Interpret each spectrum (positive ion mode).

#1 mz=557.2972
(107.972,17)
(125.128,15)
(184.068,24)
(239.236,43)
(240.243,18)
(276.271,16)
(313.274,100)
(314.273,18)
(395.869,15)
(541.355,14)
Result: Tentatively the lipid SQMG 16:0 (C25H48O11S, [M+H]+). A better scan would help confirm this. It comes off at 6.3 min.
Annotated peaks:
- 313.274: C19H37O3+
- 239.236: C16H31O+

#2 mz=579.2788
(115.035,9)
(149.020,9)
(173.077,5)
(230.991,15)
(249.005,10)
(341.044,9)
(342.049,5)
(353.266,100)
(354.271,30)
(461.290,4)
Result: Likely the lipid SQMG 16:0 (C25H48O11S, [M+Na]+). It comes off at 6.3 min.
Annotated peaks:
- 173.077: C6H14NaO4+
- 115.035: C3H8NaO3+

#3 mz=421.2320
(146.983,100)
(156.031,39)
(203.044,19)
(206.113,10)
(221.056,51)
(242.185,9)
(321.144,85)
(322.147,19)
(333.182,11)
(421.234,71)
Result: [M+Na]+ of C18H39O7P; best candidate, uncertain: Tri(butoxyethyl)phosphate, CCCCOCCOP(=O)(OCCOCCCC)OCCOCCCC. Likely class: Organic phosphoric acids and derivatives. It comes off at 6.5 min.
Candidates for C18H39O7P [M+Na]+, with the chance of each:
- Tri(butoxyethyl)phosphate, CCCCOCCOP(=O)(OCCOCCCC)OCCOCCCC: 0.63
- other: 0.37
Annotated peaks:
- 421.234: C18H39NaO7P+ precursor
- 321.144: C12H27NaO6P+

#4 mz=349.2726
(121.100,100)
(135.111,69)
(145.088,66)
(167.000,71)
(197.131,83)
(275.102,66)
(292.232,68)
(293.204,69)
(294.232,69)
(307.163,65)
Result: Ion formula probably C22H37O3+. A better scan would help confirm this. It comes off at 7.1 min.

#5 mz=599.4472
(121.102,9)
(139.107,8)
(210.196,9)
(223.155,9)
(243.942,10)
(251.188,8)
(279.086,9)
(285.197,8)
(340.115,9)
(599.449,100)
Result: Ion formula probably C32H64NaO8+. This ion alone may not settle the call. It comes off at 7.2 min.

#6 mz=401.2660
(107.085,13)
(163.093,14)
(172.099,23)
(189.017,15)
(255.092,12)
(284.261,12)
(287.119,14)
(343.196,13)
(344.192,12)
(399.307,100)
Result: Ion formula probably C23H38NaO4+. This ion alone may not settle the call. Much of the strong signal is not assigned to this ion. It comes off at 7.4 min.

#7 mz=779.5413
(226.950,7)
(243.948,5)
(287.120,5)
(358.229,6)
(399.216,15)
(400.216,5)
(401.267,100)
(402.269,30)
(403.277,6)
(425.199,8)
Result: Ion formula probably C46H76NaO8+. It comes off at 7.4 min.
Annotated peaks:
- 425.199: C25H29O6+
- 403.277: C23H40NaO4+

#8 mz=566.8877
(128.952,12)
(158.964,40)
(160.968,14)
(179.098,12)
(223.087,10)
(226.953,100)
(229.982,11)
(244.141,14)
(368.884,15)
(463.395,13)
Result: Probably not a sample metabolite as such: salt cluster ion, C8O8F12Na5+. A better scan would help confirm this. It comes off at 8.5 min.

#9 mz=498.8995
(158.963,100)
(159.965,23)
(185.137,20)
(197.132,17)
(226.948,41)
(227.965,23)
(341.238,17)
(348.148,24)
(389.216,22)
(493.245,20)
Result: Reads as inorganic or metal-containing ion. A better scan would help confirm this. It comes off at 8.6 min.

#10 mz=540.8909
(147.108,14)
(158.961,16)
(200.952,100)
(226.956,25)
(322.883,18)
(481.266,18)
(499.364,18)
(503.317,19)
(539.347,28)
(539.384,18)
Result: Reads as inorganic or metal-containing ion. A better scan would help confirm this. It comes off at 8.7 min.

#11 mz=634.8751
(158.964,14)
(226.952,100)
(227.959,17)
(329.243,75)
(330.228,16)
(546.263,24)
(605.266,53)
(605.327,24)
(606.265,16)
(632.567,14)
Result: Reads as inorganic or metal-containing ion. A better scan would help confirm this. It comes off at 9.0 min.

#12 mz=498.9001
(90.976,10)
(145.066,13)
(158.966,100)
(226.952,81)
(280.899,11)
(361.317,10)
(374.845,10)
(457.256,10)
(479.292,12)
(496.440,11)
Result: Reads as inorganic or metal-containing ion. It comes off at 9.2 min.

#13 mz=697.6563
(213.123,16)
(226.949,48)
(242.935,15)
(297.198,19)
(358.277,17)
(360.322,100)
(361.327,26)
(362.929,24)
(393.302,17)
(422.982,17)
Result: Ion formula probably C44H86N2NaO2+. This ion alone may not settle the call. Much of the strong signal is not assigned to this ion. It comes off at 9.2 min.

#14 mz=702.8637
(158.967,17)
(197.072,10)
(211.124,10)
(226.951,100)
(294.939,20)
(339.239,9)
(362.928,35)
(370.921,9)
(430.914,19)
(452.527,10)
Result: Probably not a sample metabolite as such: salt cluster ion, C7H14O21P2Na9+. A better scan would help confirm this. It comes off at 9.3 min.

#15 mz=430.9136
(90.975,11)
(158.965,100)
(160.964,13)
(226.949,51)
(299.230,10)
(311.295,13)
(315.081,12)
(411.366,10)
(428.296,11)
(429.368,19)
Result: Reads as inorganic or metal-containing ion. It comes off at 9.4 min.

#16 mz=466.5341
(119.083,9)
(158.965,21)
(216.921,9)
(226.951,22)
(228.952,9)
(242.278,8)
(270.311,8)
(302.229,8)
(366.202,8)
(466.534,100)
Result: Ion formula probably C32H68N+. A better scan would help confirm this. It comes off at 9.7 min.

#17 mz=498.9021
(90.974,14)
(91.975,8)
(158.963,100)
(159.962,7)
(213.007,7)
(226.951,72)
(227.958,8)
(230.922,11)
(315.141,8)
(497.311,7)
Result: Reads as inorganic or metal-containing ion. It comes off at 9.7 min.

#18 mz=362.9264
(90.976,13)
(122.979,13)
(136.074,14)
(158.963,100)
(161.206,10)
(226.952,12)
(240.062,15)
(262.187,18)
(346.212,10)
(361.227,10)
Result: Reads as inorganic or metal-containing ion. A better scan would help confirm this. It comes off at 9.8 min.

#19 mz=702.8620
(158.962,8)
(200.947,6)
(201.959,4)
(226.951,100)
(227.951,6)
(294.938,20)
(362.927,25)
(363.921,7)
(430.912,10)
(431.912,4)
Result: Probably not a sample metabolite as such: salt cluster ion, C7H14O21P2Na9+. A better scan would help confirm this. It comes off at 9.8 min.

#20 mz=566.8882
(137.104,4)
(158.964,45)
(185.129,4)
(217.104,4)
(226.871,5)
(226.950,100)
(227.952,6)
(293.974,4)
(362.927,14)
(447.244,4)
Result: Probably not a sample metabolite as such: salt cluster ion, C8O8F12Na5+. It comes off at 9.8 min.

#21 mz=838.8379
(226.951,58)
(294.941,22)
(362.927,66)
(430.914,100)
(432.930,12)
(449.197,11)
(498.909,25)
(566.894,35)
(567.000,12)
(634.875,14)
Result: Probably not a sample metabolite as such: salt cluster ion, C12H12O24Na13+. A better scan would help confirm this. It comes off at 9.8 min.

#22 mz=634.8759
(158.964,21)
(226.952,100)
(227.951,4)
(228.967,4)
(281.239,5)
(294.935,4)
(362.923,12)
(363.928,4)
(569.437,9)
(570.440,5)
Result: Reads as inorganic or metal-containing ion. It comes off at 9.9 min.

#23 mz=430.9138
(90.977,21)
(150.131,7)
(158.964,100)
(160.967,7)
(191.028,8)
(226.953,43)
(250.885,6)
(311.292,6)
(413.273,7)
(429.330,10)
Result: Reads as inorganic or metal-containing ion. It comes off at 9.9 min.

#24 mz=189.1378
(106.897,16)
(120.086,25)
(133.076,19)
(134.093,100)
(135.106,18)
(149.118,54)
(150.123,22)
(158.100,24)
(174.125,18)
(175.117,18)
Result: Composition C12H17N2+; not identified further. A better scan would help confirm this. Much of the strong signal is not assigned to this ion. It comes off at 10.2 min.

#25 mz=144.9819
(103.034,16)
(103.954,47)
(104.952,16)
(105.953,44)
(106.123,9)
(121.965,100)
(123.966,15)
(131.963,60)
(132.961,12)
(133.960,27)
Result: Reads as inorganic or metal-containing ion. It comes off at 10.2 min.

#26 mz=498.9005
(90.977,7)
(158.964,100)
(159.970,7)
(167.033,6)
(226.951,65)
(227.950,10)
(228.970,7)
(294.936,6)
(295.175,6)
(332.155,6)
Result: Reads as inorganic or metal-containing ion. It comes off at 10.3 min.

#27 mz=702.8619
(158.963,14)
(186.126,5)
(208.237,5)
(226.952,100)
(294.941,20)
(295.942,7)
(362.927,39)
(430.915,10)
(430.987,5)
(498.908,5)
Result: Probably not a sample metabolite as such: salt cluster ion, C7H14O21P2Na9+. A better scan would help confirm this. It comes off at 10.3 min.

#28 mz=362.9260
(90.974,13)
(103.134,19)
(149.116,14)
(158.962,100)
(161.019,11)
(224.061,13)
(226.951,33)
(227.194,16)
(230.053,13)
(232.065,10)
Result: Reads as inorganic or metal-containing ion. A better scan would help confirm this. It comes off at 10.3 min.

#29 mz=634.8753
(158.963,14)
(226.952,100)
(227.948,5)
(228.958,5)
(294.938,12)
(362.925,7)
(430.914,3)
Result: Reads as inorganic or metal-containing ion. It comes off at 10.4 min.

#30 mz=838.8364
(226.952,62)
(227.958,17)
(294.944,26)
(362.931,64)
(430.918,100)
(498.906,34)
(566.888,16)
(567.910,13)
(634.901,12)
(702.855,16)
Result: Probably not a sample metabolite as such: salt cluster ion, C12H8O20F6Na11+. A better scan would help confirm this. It comes off at 10.4 min.

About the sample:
Organism listed for the study: Scleractinia
Mass spectrometer: maXis
Preparation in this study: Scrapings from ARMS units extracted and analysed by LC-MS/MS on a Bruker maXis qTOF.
Study design: Scrapings from autonomous reef monitoring structures (ARMS) deployed around Papua New Guinea along a known pH gradient were profiled by LC-MS. The study aims to relate the metabolomes of the reef communities to the pH gradient.
Method: maXis qTOF LC-MS
Setting: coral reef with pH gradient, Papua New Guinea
Material: ARMS unit scrapings
Dataset: Papua New Guinea pH gradient ARMS
